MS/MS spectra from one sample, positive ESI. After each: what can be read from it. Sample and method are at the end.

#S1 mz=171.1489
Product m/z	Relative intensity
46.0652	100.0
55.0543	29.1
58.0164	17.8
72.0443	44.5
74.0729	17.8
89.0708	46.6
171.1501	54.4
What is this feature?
[M+H]+ of C9H18N2O, probably 3-Cyclohexyl-1,1-dimethylurea, CN(C)C(=O)NC1CCCCC1. Retention time: 11.7 min. CE 50.
Chance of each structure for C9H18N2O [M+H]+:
0.90 3-Cyclohexyl-1,1-dimethylurea, CN(C)C(=O)NC1CCCCC1
0.10 not listed
Peaks:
171.1501 precursor
89.0708 C3H9N2O+ (loss of C6H10)
72.0443 C3H6NO+ (loss of C6H13N)
55.0543 C4H7+ (loss of C5H12N2O)
46.0652 C2H8N+ (loss of C7H11NO)

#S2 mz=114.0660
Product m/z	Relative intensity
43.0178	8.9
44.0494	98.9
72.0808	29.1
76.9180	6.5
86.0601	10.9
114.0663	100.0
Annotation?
[M+H]+ of C4H7N3O, probably Creatinine, CN1CC(=O)NC1=N. Retention time: 11.7 min. CE 50.
Chance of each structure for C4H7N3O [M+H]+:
0.87 Creatinine, CN1CC(=O)NC1=N
0.13 not listed
Peaks:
114.0663 precursor
44.0494 C2H6N+ (loss of C2H2N2O)
43.0178 C2H3O+ (loss of C2H5N3)

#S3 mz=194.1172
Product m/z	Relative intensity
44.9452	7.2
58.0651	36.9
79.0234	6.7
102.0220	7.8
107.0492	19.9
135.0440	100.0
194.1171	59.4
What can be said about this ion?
Precursor loses C3H9N to 135.0440. Retention time: 11.7 min. CE 50.

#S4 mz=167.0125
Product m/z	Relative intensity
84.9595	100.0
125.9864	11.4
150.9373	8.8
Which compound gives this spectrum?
Reads as calcium adduct ion (CaC5H7N2O2+). This scan alone may not settle the call. Retention time: 11.7 min. CE 50.

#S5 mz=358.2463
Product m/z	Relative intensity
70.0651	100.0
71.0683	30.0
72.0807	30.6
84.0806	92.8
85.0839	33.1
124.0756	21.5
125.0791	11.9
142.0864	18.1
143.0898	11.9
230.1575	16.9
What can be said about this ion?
No annotation. The spectrum may be mixed. Retention time: 11.7 min. CE 50.

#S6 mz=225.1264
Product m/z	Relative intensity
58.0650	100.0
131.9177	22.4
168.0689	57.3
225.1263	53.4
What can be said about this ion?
C8H21N2O3S+; most likely C8H20N2O3S as [M+H]+. No structure assigned. Retention time: 11.7 min. CE 50.
Peaks:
225.1263 precursor
168.0689 C5H14NO3S+ (loss of C3H7N)
58.0650 C3H8N+ (loss of C5H13NO3S)

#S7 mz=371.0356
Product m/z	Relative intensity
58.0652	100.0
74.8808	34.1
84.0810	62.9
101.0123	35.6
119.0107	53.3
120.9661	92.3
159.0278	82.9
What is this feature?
[M+Na]+ of C10H13N4O8P; best candidate, uncertain: Inosine-5'-monophosphate, O=c1nc[nH]c2c1ncn2C1OC(COP(=O)(O)O)C(O)C1O. Retention time: 11.7 min. CE 50.
Chance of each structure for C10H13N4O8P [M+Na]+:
0.51 Inosine-5'-monophosphate, O=c1nc[nH]c2c1ncn2C1OC(COP(=O)(O)O)C(O)C1O
0.06 Inosine 2'-phosphate, O=c1nc[nH]c2c1ncn2C1OC(CO)C(O)C1OP(=O)(O)O
0.04 O=P(O)(O)OCC1OC(Oc2ncnc3nc[nH]c23)C(O)C1O
0.03 inosine 3'-monophosphate, O=P(O)(O)OC1C(CO)OC(n2cnc3c(O)ncnc32)C1O
0.36 not listed
Peaks:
84.0810 C5H10N+
58.0652 C3H8N+

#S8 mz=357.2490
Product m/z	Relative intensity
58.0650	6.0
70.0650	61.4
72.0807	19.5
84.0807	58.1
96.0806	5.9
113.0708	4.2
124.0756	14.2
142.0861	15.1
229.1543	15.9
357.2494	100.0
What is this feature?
C17H33N4O4+; most likely C17H32N4O4 as [M+H]+. No structure assigned. The call may need more than this one scan. Retention time: 11.7 min. CE 50.
Peaks:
357.2494 precursor
229.1543 C11H21N2O3+ (loss of C6H12N2O)
142.0861 C7H12NO2+
124.0756 C7H10NO+
113.0708 C5H9N2O+
96.0806 C6H10N+
84.0807 C5H10N+
72.0807 C4H10N+
70.0650 C4H8N+
58.0650 C3H8N+

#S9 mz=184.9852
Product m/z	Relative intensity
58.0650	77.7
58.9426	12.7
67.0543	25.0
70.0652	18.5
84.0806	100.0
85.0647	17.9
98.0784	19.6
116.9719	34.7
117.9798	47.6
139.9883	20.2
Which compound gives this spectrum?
Reads as inorganic or metal-containing ion. This scan alone may not settle the call. The spectrum may be mixed. Retention time: 11.7 min. CE 50.

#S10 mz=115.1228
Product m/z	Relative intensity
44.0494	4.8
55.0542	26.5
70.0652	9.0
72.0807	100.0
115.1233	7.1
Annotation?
C6H15N2+; most likely C6H14N2 as [M+H]+. No structure assigned. Retention time: 11.7 min. CE 50.
Chance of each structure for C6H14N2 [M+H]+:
0.05 2,4,5-trimethylimidazolidine, CC1NC(C)C(C)N1
0.04 2-methyl-1,3-diazepane, CC1NCCCCN1
0.04 N'-ethenylbutane-1,4-diamine, C=CNCCCCN
0.03 2-(aziridin-1-yl)-2-methylpropan-1-amine, CC(C)(CN)N1CC1
0.84 not listed
Peaks:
115.1233 precursor
72.0807 C4H10N+ (loss of C2H5N)
70.0652 C4H8N+ (loss of C2H7N)
55.0542 C4H7+ (loss of C2H8N2)
44.0494 C2H6N+ (loss of C4H9N)

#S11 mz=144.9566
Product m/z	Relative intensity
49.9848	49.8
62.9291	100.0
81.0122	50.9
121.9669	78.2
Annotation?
Reads as inorganic or metal-containing ion. Retention time: 11.7 min. CE 50.

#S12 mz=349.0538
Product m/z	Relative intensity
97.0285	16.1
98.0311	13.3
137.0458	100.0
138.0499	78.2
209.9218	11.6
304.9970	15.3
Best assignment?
[M+H]+ of C10H13N4O8P; a weak lead is Inosine-5'-monophosphate, O=c1nc[nH]c2c1ncn2C1OC(COP(=O)(O)O)C(O)C1O or something close to it. Retention time: 11.7 min. CE 50.
Chance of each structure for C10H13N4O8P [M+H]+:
0.30 Inosine-5'-monophosphate, O=c1nc[nH]c2c1ncn2C1OC(COP(=O)(O)O)C(O)C1O
0.05 Inosine 2'-phosphate, O=c1nc[nH]c2c1ncn2C1OC(CO)C(O)C1OP(=O)(O)O
0.03 inosine 3'-monophosphate, O=P(O)(O)OC1C(CO)OC(n2cnc3c(O)ncnc32)C1O
0.03 O=P(O)(O)OCC1OC(Oc2ncnc3nc[nH]c23)C(O)C1O
0.59 not listed
Peaks:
137.0458 C5H5N4O+
97.0285 C5H5O2+

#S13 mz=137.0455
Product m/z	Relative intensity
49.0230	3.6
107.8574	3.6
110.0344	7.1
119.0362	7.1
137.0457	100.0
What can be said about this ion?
Ion formula probably C5H5N4O+. May be an in-source fragment. Retention time: 11.8 min. CE 50.

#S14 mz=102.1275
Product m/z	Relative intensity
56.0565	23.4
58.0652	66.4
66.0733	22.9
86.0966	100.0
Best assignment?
C6H16N+; most likely C6H15N as [M+H]+. No structure assigned. Class: Organonitrogen compounds. Retention time: 11.8 min. CE 50.
Chance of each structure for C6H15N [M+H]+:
0.30 1,3-Dimethylbutylamine, CC(C)CC(C)N
0.16 Triethylamine, CCN(CC)CC
0.09 N,N-dimethylbutylamine, CCCCN(C)C
0.45 not listed
Peaks:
86.0966 C5H12N+ (loss of CH4)
58.0652 C3H8N+ (loss of C3H8)

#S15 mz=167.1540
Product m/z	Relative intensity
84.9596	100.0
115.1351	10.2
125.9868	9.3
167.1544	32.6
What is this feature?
Reads as inorganic or metal-containing ion. This scan alone may not settle the call. The spectrum may be mixed. Retention time: 11.8 min. CE 50.

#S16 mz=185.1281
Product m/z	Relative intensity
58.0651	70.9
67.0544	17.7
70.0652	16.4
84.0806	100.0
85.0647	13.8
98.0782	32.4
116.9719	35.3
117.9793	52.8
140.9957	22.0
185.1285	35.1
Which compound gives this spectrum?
Reads as multiply charged ion. Another ion of the same compound would help confirm this. Retention time: 11.8 min. CE 50.

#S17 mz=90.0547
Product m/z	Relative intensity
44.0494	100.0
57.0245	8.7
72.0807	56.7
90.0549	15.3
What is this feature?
C3H8NO2+; most likely C3H7NO2 as [M+H]+. No structure assigned. Retention time: 11.8 min. CE 50.
Chance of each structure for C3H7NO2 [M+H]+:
0.30 Alanine, CC(N)C(=O)O
0.04 Sarcosine, CNCC(=O)O
0.03 beta-Alanine, NCCC(=O)O
0.63 not listed
Peaks:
90.0549 precursor
44.0494 C2H6N+ (loss of CH2O2)

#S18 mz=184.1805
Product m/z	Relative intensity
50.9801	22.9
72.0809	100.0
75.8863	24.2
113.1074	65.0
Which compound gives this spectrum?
C10H22N3+; most likely C10H21N3 as [M+H]+. No structure assigned. Retention time: 11.8 min. CE 50.
Peaks:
113.1074 C6H13N2+ (loss of C4H9N)
72.0809 C4H10N+ (loss of C6H12N2)

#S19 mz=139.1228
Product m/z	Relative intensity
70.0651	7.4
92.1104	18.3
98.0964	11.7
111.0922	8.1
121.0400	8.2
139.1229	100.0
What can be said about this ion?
The ion is C8H15N2+. Retention time: 11.8 min. CE 50.
Peaks:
139.1229 precursor
111.0922 C6H11N2+ (loss of C2H4)
98.0964 C6H12N+ (loss of C2H3N)
70.0651 C4H8N+ (loss of C4H7N)

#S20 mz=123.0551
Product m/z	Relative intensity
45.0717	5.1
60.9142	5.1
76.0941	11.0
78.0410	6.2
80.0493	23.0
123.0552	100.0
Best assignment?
C6H7N2O+; most likely C6H6N2O as [M+H]+. No structure assigned. Retention time: 11.8 min. CE 50.

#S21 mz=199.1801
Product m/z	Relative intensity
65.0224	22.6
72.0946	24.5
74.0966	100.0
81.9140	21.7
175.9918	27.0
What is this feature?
Ion formula probably C11H23N2O+. Retention time: 11.8 min. CE 50.
Peaks:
74.0966 C4H12N+ (loss of C7H11NO)

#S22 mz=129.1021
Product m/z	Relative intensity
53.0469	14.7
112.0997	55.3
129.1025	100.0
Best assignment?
C6H13N2O+; most likely C6H12N2O as [M+H]+. No structure assigned. This scan alone may not settle the call. Retention time: 11.8 min. CE 50.
Chance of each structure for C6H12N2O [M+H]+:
0.21 1-oxido-4-aza-1-azoniabicyclo[2.2.2]octane, [O-][N+]12CCN(CC1)CC2
0.13 N-(3,4,5,6-tetrahydro-2H-azepin-7-yl)hydroxylamine, ONC1=NCCCCC1
0.05 CCC1=NCCCN1O
0.61 not listed

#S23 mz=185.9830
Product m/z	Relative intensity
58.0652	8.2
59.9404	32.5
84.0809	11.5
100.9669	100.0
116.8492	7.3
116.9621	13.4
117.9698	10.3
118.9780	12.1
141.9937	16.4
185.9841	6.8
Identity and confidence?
Reads as inorganic or metal-containing ion. Retention time: 11.8 min. CE 50.

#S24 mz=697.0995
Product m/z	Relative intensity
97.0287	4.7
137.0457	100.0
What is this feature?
Likely Inosine-5'-monophosphate, O=c1nc[nH]c2c1ncn2C1OC(COP(=O)(O)O)C(O)C1O or a close isomer (C10H13N4O8P, [2M+H]+). Another ion of the same compound would help confirm this. Retention time: 11.8 min. CE 50.
Peaks:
137.0457 C5H5N4O+
97.0287 C5H5O2+

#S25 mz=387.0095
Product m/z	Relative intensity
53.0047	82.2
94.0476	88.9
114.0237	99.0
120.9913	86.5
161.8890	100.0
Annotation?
Ion formula probably C10H13KN4O8P+. Another ion of the same compound would help confirm this. Some main peaks are unassigned, so the spectrum may be mixed. Retention time: 11.8 min. CE 50.

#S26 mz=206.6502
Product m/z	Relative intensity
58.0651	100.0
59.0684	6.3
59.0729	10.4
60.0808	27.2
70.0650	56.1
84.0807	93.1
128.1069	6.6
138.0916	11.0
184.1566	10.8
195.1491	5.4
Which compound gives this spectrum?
Unassigned. The spectrum may be mixed. Retention time: 11.8 min. CE 50.

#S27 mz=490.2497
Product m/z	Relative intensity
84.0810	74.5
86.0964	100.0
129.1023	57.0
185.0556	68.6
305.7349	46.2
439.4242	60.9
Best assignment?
C20H36N5O9+; most likely C20H35N5O9 as [M+H]+. No structure assigned. This scan alone may not settle the call. Retention time: 11.8 min. CE 50.
Peaks:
185.0556 C7H9N2O4+
129.1023 C6H13N2O+
86.0964 C5H12N+
84.0810 C5H10N+

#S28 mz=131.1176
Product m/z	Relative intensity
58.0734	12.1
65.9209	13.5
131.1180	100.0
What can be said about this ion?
The ion is C6H15N2O+. This scan alone may not settle the call. Retention time: 11.8 min. CE 50.

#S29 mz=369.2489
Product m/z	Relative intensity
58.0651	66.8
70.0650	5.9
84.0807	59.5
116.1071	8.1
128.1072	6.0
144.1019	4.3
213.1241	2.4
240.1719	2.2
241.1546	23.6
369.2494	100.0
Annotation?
Ion formula probably C18H33N4O4+. Retention time: 11.8 min. CE 50.
Peaks:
369.2494 precursor
241.1546 C12H21N2O3+ (loss of C6H12N2O)
144.1019 C7H14NO2+
128.1072 C7H14NO+
116.1071 C6H14NO+
84.0807 C5H10N+
70.0650 C4H8N+
58.0651 C3H8N+

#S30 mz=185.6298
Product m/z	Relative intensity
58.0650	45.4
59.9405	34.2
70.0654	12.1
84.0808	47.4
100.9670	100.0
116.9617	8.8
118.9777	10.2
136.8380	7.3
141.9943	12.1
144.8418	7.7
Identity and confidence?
Unassigned. The spectrum may be mixed. Retention time: 11.8 min. CE 50.

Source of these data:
Acquired on: Thermo Orbitrap Exploris 240
Run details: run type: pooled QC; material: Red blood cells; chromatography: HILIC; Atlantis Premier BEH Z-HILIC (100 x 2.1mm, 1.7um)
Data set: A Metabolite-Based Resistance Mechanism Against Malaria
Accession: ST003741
